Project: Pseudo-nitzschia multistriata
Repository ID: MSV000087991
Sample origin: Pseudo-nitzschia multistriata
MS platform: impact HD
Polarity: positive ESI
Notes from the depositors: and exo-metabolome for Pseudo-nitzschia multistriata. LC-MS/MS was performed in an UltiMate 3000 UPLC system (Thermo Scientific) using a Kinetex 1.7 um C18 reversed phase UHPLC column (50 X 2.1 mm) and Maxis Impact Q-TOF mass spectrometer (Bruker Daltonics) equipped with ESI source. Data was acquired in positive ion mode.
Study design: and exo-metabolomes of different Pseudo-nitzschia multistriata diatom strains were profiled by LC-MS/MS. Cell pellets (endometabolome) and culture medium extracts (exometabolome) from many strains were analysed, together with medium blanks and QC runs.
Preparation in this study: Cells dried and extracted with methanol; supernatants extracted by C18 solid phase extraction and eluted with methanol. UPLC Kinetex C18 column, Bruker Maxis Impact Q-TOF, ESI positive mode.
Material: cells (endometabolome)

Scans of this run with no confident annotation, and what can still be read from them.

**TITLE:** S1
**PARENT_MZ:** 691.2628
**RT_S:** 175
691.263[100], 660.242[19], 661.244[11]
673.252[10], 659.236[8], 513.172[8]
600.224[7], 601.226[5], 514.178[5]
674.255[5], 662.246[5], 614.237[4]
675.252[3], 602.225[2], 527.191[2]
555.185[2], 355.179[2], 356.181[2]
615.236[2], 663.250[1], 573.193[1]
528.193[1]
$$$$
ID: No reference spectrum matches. No confident formula. Losses from the precursor: H2O to 673.252, CH4O to 659.236.

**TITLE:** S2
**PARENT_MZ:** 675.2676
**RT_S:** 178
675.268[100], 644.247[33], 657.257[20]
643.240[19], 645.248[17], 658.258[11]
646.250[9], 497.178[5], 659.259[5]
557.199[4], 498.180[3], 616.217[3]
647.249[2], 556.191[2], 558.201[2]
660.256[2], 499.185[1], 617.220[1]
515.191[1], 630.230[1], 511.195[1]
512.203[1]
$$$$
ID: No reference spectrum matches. Ranked ion formulas (unconfirmed): C33H41F2N4O7S+ 0.80; C35H39N4O10+ 0.20. If right, neutral C33H40F2N4O7S, [M+H]+. Under C33H41F2N4O7S+: fragments: 657.257 C33H39F2N4O6S+, 643.240 C32H37F2N4O6S+, 616.217 C32H36F2NO7S+. Losses from the precursor: H2O to 657.257, CH4O to 643.240.

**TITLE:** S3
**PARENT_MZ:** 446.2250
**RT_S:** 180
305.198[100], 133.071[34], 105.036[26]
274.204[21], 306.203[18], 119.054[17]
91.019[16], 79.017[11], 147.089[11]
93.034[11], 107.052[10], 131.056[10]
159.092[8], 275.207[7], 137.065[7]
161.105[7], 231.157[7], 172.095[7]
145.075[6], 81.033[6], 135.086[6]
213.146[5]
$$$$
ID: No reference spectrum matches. No confident formula. Fragments with one fitting formula: 159.092 C10H11N2+, 93.034 C6H5O+.

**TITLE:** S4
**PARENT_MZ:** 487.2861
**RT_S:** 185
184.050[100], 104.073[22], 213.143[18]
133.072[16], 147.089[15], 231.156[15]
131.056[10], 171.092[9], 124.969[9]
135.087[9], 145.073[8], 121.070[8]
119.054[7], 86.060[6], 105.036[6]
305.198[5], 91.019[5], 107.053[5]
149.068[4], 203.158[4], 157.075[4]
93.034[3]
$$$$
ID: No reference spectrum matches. No confident formula. Fragments with one fitting formula: 171.092 C11H11N2+, 86.060 C4H8NO+.

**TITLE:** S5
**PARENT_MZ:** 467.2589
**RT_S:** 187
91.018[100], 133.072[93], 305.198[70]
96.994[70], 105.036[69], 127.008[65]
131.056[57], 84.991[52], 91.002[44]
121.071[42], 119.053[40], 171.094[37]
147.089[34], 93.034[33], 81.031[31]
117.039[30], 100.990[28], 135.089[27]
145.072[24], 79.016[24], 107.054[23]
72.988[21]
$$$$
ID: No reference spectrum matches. No confident formula. Fragments with one fitting formula: 93.034 C6H5O+.

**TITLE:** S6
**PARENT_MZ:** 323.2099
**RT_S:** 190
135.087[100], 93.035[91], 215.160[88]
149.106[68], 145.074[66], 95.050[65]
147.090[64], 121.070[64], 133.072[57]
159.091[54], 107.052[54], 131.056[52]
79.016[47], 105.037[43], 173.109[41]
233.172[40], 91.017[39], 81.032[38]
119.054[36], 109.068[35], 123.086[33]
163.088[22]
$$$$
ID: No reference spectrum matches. No confident formula.

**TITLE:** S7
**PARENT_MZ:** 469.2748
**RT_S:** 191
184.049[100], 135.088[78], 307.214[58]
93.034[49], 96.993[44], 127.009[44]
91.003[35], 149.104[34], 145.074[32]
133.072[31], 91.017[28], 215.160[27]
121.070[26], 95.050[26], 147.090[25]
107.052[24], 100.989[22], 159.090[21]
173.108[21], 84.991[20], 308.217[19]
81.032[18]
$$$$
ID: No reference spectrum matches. No confident formula. Fragments with one fitting formula: 173.108 C11H13N2+.

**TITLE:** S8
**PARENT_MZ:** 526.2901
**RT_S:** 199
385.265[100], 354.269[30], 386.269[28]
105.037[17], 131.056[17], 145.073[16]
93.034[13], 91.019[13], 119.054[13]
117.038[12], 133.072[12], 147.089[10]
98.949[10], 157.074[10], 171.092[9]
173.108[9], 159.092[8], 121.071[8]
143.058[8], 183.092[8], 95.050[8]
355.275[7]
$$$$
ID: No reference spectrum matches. No confident formula. Fragments with one fitting formula: 173.108 C11H13N2+, 171.092 C11H11N2+, 159.092 C10H11N2+, 93.034 C6H5O+.

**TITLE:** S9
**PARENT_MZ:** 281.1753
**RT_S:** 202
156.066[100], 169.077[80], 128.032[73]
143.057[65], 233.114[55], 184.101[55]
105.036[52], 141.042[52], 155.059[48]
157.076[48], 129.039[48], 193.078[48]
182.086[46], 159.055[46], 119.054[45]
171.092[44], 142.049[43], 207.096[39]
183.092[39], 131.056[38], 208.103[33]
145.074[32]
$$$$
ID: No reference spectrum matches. No confident formula. Fragments with one fitting formula: 171.092 C11H11N2+, 157.076 C10H9N2+.

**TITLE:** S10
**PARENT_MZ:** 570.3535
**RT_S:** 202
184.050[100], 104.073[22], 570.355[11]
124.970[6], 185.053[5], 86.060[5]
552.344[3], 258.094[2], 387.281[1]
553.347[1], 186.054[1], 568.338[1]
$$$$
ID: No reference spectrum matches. Ranked ion formulas (unconfirmed): C28H54NNaO7P+ 0.58. If right, neutral C28H54NO7P, [M+Na]+.

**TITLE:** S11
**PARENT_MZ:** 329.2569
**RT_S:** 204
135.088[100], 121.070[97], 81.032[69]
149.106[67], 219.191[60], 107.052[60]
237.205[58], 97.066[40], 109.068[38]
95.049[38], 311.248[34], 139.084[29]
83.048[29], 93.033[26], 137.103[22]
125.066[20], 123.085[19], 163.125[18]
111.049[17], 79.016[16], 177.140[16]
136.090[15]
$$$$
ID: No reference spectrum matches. No confident formula. Fragments with one fitting formula: 95.049 C6H7O+, 93.033 C6H5O+.

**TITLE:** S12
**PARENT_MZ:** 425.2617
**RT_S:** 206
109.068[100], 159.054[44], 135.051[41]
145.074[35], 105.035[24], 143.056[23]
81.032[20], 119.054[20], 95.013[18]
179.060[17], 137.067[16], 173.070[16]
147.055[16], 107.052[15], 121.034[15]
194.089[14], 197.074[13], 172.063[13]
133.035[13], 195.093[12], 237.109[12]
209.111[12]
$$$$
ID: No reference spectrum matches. No confident formula. Fragments with one fitting formula: 95.013 C5H3O2+.

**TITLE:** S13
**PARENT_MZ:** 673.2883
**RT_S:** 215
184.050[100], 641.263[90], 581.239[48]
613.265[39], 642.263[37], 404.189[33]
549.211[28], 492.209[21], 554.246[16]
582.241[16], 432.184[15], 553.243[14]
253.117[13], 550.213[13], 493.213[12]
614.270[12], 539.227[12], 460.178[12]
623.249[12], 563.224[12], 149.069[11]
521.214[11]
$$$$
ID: C36H41N4O9+; most likely C36H40N4O9 as [M+H]+. No structure assigned. Estimated probability 0.83.
Peak assignments: 184.050 C10H6N3O+; 253.117 C12H17N2O4+; 460.178 C30H24N2O3+•; 492.209 C34H26N3O+; 493.213 C31H29N2O4+; 521.214 C28H31N3O7+•; 549.211 C31H33O9+; 581.239 C33H33N4O6+ loss of C3H8O3; 613.265 C34H37N4O7+ loss of C2H4O2; 623.249 C35H35N4O7+ loss of CH6O2

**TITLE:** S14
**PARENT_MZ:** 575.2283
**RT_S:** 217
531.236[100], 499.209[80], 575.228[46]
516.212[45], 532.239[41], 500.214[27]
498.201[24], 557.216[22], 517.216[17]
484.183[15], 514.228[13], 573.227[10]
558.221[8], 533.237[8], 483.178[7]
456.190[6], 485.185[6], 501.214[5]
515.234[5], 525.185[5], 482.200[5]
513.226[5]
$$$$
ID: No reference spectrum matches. No confident formula. Losses from the precursor: H2O to 557.216, CO2 to 531.236.

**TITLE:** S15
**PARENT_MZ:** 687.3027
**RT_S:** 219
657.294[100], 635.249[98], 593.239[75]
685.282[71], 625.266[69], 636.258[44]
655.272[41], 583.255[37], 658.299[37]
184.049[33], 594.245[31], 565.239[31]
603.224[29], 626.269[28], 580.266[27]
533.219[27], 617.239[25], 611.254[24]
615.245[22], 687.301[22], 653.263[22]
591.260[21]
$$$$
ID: Best ion formula, uncertain: C37H43N4O9+. A better scan would help confirm this. Estimated probability 0.65.
Peak assignments: 184.049 C7H8N2O4+•; 580.266 C31H38N3O8+; 583.255 C33H35N4O6+; 593.239 C34H33N4O6+ loss of C3H10O3; 594.245 C31H36N3O9+ loss of C6H7N; 603.224 C35H31N4O6+ loss of C2H12O3; 615.245 C33H35N4O8+ loss of C4H8O; 617.239 C36H33N4O6+ loss of CH10O3; 625.266 C35H37N4O7+ loss of C2H6O2; 635.249 C36H35N4O7+ loss of CH8O2; 636.258 C36H36N4O7+•; 657.294 C36H41N4O8+ loss of CH2O; 687.301 precursor

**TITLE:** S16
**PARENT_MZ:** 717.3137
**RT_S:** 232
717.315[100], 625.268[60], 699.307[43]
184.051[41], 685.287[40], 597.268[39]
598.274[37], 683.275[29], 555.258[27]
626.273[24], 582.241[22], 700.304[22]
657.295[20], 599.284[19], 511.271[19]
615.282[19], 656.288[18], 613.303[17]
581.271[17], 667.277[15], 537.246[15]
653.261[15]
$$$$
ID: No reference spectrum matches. No confident formula. Losses from the precursor: CH4O to 685.287, C6H10O5 to 555.258.

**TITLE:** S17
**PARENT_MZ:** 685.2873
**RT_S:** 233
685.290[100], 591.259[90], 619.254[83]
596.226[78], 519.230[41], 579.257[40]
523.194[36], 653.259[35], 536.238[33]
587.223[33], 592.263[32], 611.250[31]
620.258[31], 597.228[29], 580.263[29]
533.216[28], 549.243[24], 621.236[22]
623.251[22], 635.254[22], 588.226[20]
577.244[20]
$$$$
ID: C37H41N4O9+; most likely C37H40N4O9 as [M+H]+. No structure assigned. A better scan would help confirm this. Estimated probability 0.71.
Peak assignments: 519.230 C36H29N3O+•; 523.194 C27H29N3O8+•; 536.238 C29H34N3O7+; 579.257 C31H37N3O8+•; 588.226 C36H32N2O6+•; 611.250 C34H35N4O7+ loss of C3H6O2; 619.254 C36H35N4O6+ loss of CH6O3; 653.259 C36H37N4O8+ loss of CH4O; 685.290 precursor

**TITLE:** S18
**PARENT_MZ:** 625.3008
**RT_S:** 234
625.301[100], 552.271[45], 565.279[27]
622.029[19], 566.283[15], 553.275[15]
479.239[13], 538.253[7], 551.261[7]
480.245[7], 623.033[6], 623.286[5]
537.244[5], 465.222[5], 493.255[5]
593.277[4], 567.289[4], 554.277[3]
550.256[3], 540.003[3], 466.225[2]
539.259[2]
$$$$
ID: Best ion formula, uncertain: C36H41N4O6+. A better scan would help confirm this.

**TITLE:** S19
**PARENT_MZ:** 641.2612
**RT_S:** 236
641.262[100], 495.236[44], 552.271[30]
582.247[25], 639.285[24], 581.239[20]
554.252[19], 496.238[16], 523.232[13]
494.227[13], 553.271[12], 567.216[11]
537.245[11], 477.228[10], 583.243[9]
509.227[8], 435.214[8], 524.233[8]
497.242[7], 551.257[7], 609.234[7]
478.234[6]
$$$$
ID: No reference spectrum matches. No confident formula. Losses from the precursor: CH4O to 609.234, C2H4O2 to 581.239.

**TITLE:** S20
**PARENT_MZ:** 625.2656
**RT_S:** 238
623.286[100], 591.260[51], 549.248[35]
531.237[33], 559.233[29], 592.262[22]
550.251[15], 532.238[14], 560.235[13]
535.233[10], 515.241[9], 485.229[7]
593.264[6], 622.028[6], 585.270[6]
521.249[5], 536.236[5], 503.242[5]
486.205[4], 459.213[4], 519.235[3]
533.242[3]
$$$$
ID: Best ion formula, uncertain: C35H37N4O7+. A better scan would help confirm this.

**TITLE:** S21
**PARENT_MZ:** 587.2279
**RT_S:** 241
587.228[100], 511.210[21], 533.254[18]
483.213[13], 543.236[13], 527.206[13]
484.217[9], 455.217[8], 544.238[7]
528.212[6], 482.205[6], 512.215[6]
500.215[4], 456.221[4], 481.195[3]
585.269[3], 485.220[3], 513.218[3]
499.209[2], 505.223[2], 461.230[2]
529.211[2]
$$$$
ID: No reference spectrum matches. No confident formula. Losses from the precursor: CO2 to 543.236, C2H4O2 to 527.206.

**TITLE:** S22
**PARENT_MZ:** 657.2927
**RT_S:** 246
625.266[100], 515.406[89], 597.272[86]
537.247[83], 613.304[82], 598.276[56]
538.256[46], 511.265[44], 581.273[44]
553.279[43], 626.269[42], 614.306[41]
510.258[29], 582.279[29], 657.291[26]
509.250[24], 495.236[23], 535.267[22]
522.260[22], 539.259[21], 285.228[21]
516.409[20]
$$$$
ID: Best ion formula, uncertain: C36H41N4O8+. This ion alone may not settle the call.
